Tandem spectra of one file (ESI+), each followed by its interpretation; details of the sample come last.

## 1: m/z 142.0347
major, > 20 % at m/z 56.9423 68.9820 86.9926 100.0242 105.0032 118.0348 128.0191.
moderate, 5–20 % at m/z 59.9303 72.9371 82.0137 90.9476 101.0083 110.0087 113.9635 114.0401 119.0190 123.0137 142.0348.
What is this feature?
Losses from the precursor: C2H2O to 100.0242, C2H4O2 to 82.0137. Retention 11.1 min. CE 60.

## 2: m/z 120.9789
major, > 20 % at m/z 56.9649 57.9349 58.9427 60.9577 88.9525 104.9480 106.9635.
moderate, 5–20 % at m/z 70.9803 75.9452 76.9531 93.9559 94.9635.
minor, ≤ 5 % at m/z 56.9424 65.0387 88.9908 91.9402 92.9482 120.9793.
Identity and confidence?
Reads as inorganic or metal-containing ion. (p = 0.80). Retention 11.1 min. CE 60.

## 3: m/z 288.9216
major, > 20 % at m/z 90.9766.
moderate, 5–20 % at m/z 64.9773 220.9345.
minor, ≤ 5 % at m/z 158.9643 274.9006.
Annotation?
Reads as inorganic or metal-containing ion. (p = 0.80). Retention 11.1 min. CE 60.

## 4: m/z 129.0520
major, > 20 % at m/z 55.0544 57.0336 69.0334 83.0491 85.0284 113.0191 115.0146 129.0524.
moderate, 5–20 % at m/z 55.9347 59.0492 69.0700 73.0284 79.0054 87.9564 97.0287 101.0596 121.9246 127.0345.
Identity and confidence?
Likely formula C4H10O3 ([M+Na]+, ion C4H10NaO3+). Retention 11.1 min. CE 60.

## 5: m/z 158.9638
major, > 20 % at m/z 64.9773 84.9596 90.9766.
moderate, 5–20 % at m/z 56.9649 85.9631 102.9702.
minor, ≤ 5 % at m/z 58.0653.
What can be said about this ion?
Reads as inorganic or metal-containing ion. (p = 0.80). Retention 11.1 min. CE 60.

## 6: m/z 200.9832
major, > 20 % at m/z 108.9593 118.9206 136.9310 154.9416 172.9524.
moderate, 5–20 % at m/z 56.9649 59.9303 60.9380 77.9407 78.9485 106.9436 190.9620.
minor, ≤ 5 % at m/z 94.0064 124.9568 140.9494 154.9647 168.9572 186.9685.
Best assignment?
Reads as inorganic or metal-containing ion. (p = 0.80) The spectrum may be mixed. Retention 11.1 min. CE 60.

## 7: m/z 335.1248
major, > 20 % at m/z 84.9597 91.0541 [C7H7+] 335.1257 [C19H20NaO4+ (precursor)].
moderate, 5–20 % at m/z 65.0386 [C5H5+] 72.0650 90.9767 149.0233 [C8H5O3+] 207.2530.
What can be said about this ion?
[M+Na]+ of C19H20O4; probably Benzyl butyl phthalate, CCCCOC(=O)c1ccccc1C(=O)OCc1ccccc1 or a near isomer. Likely class: Benzene and substituted derivatives. (p = 0.86). Retention 11.1 min. CE 60.
Structure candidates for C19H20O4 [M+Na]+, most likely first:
Benzyl butyl phthalate, CCCCOC(=O)c1ccccc1C(=O)OCc1ccccc1: 0.86
other: 0.14

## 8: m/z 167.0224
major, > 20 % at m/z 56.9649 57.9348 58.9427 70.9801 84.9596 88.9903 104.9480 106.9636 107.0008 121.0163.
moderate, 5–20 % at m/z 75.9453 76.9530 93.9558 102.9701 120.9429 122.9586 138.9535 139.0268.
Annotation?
Reads as inorganic or metal-containing ion. (p = 0.80) The spectrum may be mixed. Retention 11.1 min. CE 60.

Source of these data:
Acquired on: Thermo Q Exactive Orbitrap
Study design: Holm oak seedlings from two populations were either kept well watered and uninoculated or exposed to combined stress (Phytophthora cinnamomi inoculation plus withheld water). Leaf metabolomes were compared on day 12 to find pathways tied to pathogen and drought response.
Method: positive mode
Run type: pooled QC
Sample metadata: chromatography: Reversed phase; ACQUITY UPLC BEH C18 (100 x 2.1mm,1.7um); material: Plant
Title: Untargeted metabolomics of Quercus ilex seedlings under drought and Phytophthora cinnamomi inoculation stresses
